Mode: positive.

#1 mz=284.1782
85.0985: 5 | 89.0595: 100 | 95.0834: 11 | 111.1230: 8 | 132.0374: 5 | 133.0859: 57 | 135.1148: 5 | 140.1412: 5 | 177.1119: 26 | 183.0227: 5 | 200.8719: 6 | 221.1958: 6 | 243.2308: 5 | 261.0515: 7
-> [M+H]+ of C12H26O7, probably Hexaethylene glycol, OCCOCCOCCOCCOCCOCCO. Class: Organooxygen compounds. What was isolated is the M+1 isotope of that ion. Observed at 2.1 min.

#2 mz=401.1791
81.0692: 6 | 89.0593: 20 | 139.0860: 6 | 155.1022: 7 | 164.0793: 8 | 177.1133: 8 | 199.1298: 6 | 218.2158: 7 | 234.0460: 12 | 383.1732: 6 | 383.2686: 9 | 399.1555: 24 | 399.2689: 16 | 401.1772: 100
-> Low-mass fragments fit 89.0593 C4H9O2+, 81.0692 C6H9+. Often a marker: 89.0593 (polyethylene glycol unit); isomers are possible. Observed at 2.9 min.

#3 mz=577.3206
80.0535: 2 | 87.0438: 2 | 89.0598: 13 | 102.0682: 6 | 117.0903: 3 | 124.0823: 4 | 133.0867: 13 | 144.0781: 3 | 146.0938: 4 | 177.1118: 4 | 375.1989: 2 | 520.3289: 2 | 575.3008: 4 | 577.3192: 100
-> Low-mass fragments fit 133.0867 C6H13O3+, 89.0598 C4H9O2+, 87.0438 C4H7O2+. Often a marker: 133.0867 (polyethylene glycol unit), 89.0598 (polyethylene glycol unit); isomers are possible. Observed at 3.1 min.

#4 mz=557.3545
89.0599: 18 [C4H9O2+ (*CCOCCO)] | 133.0865: 14 [C6H13O3+ (*CCOCCOCCO)] | 143.1071: 100 [C8H15O2+ (*CCOC(=O)CCCCC)] | 144.1111: 8 | 146.0942: 2 | 177.1151: 6 | 187.1356: 4 | 213.1468: 2
-> [M+H]+ of C26H52O12, probably CCCCCC(=O)OCCOCCOCCOCCOCCOCCOCCOCCOCCOCCO. Observed at 3.2 min.
Candidates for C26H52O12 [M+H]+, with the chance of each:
- 0.74 CCCCCC(=O)OCCOCCOCCOCCOCCOCCOCCOCCOCCOCCO
- 0.26 not listed

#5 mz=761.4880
89.0599: 13 [C4H9O2+] | 133.0863: 11 [C6H13O3+] | 171.1384: 100 [C10H19O2+] | 172.1419: 8 | 177.1112: 5 [C8H17O4+] | 215.1658: 4 | 303.2196: 3
-> Tentatively CCCCCCCC(=O)OCCOCCOCCOCCOCCOCCOCCOCCOCCOCCOCCOCCOCCOCCO (C36H72O16, [M+H]+). Class: Fatty Acyls. Observed at 3.7 min.
Candidates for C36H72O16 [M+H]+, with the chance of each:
- 0.70 CCCCCCCC(=O)OCCOCCOCCOCCOCCOCCOCCOCCOCCOCCOCCOCCOCCOCCO
- 0.06 CCCCC(CC)C(=O)OCCOCCOCCOCCOCCOCCOCCOCCOCCOCCOCCOCCOCCOCCO
- 0.24 not listed

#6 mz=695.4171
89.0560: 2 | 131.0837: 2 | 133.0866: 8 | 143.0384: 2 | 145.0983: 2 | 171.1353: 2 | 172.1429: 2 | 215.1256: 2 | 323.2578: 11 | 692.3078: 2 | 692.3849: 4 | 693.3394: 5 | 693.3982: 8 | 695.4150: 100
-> Tentative composition C32H64NaO14+. This ion alone may not settle the call. Observed at 3.8 min.

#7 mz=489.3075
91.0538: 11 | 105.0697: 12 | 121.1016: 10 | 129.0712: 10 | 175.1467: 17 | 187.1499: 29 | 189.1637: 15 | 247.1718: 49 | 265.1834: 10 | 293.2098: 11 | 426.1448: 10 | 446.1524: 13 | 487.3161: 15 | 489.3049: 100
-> Low-mass fragments fit 121.1016 C9H13+, 105.0697 C8H9+, 91.0538 C7H7+. Often a marker: 91.0538 (benzyl or tropylium); isomers are possible. Observed at 3.9 min.

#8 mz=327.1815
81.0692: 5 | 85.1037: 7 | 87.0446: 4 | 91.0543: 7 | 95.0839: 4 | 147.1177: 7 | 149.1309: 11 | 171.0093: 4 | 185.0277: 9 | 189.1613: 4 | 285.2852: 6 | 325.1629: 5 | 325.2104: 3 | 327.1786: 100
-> Precursor loses C6H12O6 to 147.1177. Low-mass fragments fit 147.1177 C11H15+, 91.0543 C7H7+, 87.0446 C4H7O2+, 81.0692 C6H9+. Often a marker: 91.0543 (benzyl or tropylium); isomers are possible. Observed at 4.1 min.

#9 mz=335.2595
79.0530: 29 | 81.0340: 100 [C5H5O+] | 81.0697: 15 [C6H9+] | 89.0594: 12 | 93.0668: 15 | 95.0844: 29 | 107.0847: 18 [C8H11+] | 119.0829: 12 | 133.0841: 19 | 219.1365: 13 | 227.2007: 17 [C14H27O2+] | 299.2376: 13 [C21H31O+] | 317.2455: 18 [C21H33O2+] | 318.2485: 13
-> Tentative composition C21H35O3+. Observed at 4.4 min.
Candidates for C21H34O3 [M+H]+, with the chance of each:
- 0.10 CC(=O)C1(O)CCC2C3CCC4CC(O)CCC4(C)C3CCC21C
- 0.90 not listed

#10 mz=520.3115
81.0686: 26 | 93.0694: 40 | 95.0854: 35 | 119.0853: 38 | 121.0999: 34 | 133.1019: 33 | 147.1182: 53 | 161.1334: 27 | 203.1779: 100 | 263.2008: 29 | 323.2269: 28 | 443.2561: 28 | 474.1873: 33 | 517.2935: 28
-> Ion formula C25H46NO10+; adduct and structure open. This scan alone may not settle the call. Observed at 4.5 min.

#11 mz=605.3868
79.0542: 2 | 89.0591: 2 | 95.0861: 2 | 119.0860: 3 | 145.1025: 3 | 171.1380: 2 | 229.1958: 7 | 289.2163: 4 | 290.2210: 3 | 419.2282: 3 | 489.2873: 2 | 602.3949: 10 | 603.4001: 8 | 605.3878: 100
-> Low-mass fragments fit 119.0860 C9H11+, 95.0861 C7H11+, 89.0591 C4H9O2+, 79.0542 C6H7+. Often a marker: 89.0591 (polyethylene glycol unit); isomers are possible. Observed at 4.6 min.

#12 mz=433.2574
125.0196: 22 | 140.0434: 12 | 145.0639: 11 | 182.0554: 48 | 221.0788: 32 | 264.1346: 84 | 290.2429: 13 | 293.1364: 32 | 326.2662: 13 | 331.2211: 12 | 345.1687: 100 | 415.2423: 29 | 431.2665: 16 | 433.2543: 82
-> Unknown. Observed at 4.6 min.

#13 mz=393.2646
81.0333: 100 [C5H5O+] | 81.0709: 34 [C6H9+] | 95.0479: 33 | 99.0810: 54 [C6H11O+] | 107.0475: 41 | 133.1021: 29 [C10H13+] | 145.1014: 47 [C11H13+] | 147.1166: 33 [C11H15+] | 149.0243: 30 [C8H5O3+] | 183.1216: 35 | 193.1232: 42 [C12H17O2+] | 201.1312: 60 | 315.2331: 45 [C21H31O2+] | 393.2630: 38 [C23H37O5+ (precursor)]
-> Tentative composition C23H37O5+. Observed at 4.7 min.

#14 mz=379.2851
81.0323: 40 | 81.0701: 91 [C6H9+] | 91.0530: 53 | 93.0707: 36 [C7H9+] | 95.0853: 100 [C7H11+] | 109.1016: 59 [C8H13+] | 121.1013: 51 [C9H13+] | 123.1153: 40 | 133.1014: 56 [C10H13+] | 135.1163: 51 [C10H15+] | 217.1965: 65 [C16H25+] | 283.2457: 40 | 301.2542: 73 [C21H33O+] | 321.2081: 38 [C19H29O4+]
-> Tentative composition C23H39O4+. Observed at 4.7 min.

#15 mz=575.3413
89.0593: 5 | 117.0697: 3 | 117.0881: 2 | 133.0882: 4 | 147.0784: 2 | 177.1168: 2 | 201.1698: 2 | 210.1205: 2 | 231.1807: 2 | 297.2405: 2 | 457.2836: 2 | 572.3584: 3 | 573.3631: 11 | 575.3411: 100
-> Low-mass fragments fit 117.0697 C9H9+, 89.0593 C4H9O2+. Often a marker: 89.0593 (polyethylene glycol unit); isomers are possible. Observed at 4.7 min.

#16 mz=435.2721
182.0560: 8 | 195.0623: 7 [C8H12NaO4+] | 199.1691: 15 [C12H23O2+] | 266.1503: 4 | 295.1496: 3 | 317.1713: 4 | 319.1905: 5 | 333.2411: 3 | 347.1828: 100 [C18H28NaO5+] | 348.1865: 20 | 357.2402: 4 | 417.2620: 12 [C23H38NaO5+] | 418.2713: 7 | 435.2728: 31 [C23H40NaO6+ (precursor)]
-> Tentative composition C23H40NaO6+. The call may need more than this one scan. Observed at 4.8 min.

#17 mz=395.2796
81.0341: 15 [C5H5O+] | 99.0798: 18 [C6H11O+] | 109.1013: 7 [C8H13+] | 119.0842: 6 | 131.0861: 6 [C10H11+] | 193.1233: 16 [C12H17O2+] | 195.1360: 14 | 199.1700: 29 [C12H23O2+] | 203.1433: 16 [C14H19O+] | 211.1317: 11 [C12H19O3+] | 299.2375: 10 [C21H31O+] | 317.2480: 100 [C21H33O2+] | 318.2527: 24 | 393.2214: 14
-> Tentative composition C23H39O5+. Observed at 4.9 min.

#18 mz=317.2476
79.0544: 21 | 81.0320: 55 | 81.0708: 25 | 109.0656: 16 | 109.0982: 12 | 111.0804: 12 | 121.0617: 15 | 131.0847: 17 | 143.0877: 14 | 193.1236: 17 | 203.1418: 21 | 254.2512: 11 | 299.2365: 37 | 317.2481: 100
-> C21H33O2+; most likely C21H32O2 as [M+H]+. No structure assigned. Observed at 4.9 min.

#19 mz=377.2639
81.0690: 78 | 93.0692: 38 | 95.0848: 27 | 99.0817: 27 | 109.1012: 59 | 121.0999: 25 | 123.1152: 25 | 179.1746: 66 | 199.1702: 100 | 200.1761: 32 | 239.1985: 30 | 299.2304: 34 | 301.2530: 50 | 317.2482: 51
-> Low-mass fragments fit 109.1012 C8H13+, 95.0848 C7H11+, 93.0692 C7H9+. Observed at 4.9 min.

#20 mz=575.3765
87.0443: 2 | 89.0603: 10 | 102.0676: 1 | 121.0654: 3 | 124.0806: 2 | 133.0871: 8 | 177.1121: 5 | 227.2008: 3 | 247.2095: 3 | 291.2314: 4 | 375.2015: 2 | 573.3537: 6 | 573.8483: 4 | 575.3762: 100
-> Low-mass fragments fit 121.0654 C8H9O+, 89.0603 C4H9O2+, 87.0443 C4H7O2+. Often a marker: 89.0603 (polyethylene glycol unit); isomers are possible. Observed at 5.1 min.

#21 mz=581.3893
89.0600: 2 | 227.2014: 100 [C14H27O2+] | 228.2051: 13 | 401.2665: 4 | 461.2897: 3 | 521.3104: 4 | 579.3478: 8
-> [M+H]+ of C29H56O11; a weak lead is CCCCCCCCCCCC(=O)OCCOCCOCCOCCOCCOCCOCCOCCC(=O)O or something close to it. Observed at 5.4 min.
Candidates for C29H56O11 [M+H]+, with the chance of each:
- 0.19 CCCCCCCCCCCC(=O)OCCOCCOCCOCCOCCOCCOCCOCCC(=O)O
- 0.14 CCCCCCCCCCCC(=O)OCCOCCOCCOCCOCCOCCOCCOCC(=O)OC
- 0.67 not listed

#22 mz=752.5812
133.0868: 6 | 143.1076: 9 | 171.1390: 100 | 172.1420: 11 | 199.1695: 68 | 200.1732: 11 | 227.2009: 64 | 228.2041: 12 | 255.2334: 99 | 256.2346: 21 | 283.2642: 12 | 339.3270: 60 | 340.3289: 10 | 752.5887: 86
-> Low-mass fragments fit 171.1390 C10H19O2+, 143.1076 C8H15O2+, 133.0868 C6H13O3+. Ranked ion formulas (unconfirmed): C47H78NO6+ (score 0.42, explains 70%). Observed at 7.6 min.

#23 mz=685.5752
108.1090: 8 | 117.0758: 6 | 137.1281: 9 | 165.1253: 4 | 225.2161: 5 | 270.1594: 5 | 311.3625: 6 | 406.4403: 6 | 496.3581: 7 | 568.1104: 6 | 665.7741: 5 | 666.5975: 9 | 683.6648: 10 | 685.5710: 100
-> Tentative composition C42H78NaO5+. This ion alone may not settle the call. Observed at 9.5 min.

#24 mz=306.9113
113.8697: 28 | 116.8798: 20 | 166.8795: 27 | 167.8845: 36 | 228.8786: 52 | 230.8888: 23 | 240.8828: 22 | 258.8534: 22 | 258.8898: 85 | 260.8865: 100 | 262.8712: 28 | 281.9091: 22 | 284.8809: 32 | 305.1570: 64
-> Tentative composition C8H7Cl4O4+. This scan alone may not settle the call. Some main peaks are unassigned, so the spectrum may be mixed. Observed at 10.2 min.

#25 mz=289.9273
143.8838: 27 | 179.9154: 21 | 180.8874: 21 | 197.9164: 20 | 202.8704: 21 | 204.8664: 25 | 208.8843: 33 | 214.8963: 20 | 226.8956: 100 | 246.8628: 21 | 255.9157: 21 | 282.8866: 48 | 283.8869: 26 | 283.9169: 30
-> Precursor loses C2H5NO2 to 214.8963. Observed at 10.4 min.

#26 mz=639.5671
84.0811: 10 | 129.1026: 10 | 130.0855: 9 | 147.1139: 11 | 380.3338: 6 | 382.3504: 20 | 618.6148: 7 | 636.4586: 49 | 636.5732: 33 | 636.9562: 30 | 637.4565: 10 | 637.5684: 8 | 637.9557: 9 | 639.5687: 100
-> Low-mass fragments fit 129.1026 C6H13N2O+, 84.0811 C5H10N+. Often a marker: 84.0811 (lysine or pipecolate immonium); isomers are possible. Observed at 11.9 min.

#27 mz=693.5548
81.0693: 12 [C6H9+] | 97.1021: 10 [C7H13+] | 117.0942: 7 | 123.1178: 7 [C9H15+] | 308.2946: 9 [C20H38NO+] | 326.3096: 13 | 340.3189: 6 [C21H42NO2+] | 535.5223: 9 [C34H67N2O2+] | 550.5182: 11 [C35H68NO3+] | 551.4969: 10 | 552.5367: 100 [C35H70NO3+] | 553.5356: 38 | 691.5886: 8 | 691.6204: 6
-> Tentative composition C37H78N2O7P+. Observed at 12.0 min.

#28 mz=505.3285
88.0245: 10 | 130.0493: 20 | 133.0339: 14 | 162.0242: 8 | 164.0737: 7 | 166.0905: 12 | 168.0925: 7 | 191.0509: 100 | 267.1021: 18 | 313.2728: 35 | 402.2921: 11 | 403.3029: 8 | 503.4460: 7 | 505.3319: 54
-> Low-mass fragments fit 130.0493 C5H8NO3+. Observed at 12.1 min.

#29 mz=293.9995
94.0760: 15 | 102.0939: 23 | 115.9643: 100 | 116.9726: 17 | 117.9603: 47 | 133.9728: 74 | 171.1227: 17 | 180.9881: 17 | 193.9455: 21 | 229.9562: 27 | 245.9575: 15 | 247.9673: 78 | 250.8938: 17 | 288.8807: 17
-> Reads as inorganic or metal-containing ion. This scan alone may not settle the call. Observed at 12.8 min.

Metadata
Source: Homo sapiens
Mass spectrometer: maXis
Run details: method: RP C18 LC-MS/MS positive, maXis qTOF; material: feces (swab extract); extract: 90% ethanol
Title: AMG 500 antibiotics 09222016
